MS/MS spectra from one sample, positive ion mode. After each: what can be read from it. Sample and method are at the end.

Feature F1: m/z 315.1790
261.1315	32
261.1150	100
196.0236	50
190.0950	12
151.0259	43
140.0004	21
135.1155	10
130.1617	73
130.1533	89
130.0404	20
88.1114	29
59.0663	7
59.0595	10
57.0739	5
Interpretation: Precursor loses C6H12O6 to 135.1155. Small ions: 88.1114 C5H14N+, 59.0595 C2H7N2+. Eluted at 471 s.

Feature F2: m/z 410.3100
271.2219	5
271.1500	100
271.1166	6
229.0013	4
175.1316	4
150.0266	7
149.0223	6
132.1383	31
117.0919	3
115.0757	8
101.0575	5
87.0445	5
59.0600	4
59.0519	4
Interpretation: Small ions: 132.1383 C7H18NO+, 115.0757 C6H11O2+, 87.0445 C4H7O2+. Eluted at 479 s.

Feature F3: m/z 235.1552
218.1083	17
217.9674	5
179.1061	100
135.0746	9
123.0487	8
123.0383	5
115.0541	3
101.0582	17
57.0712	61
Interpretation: Best ion formula, uncertain: C11H23O5+. The call may need more than this one scan. Eluted at 484 s.

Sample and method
Species: Mus musculus
Run type: standard
Method: QTOF positive mode
Material: lipid standards
Dataset: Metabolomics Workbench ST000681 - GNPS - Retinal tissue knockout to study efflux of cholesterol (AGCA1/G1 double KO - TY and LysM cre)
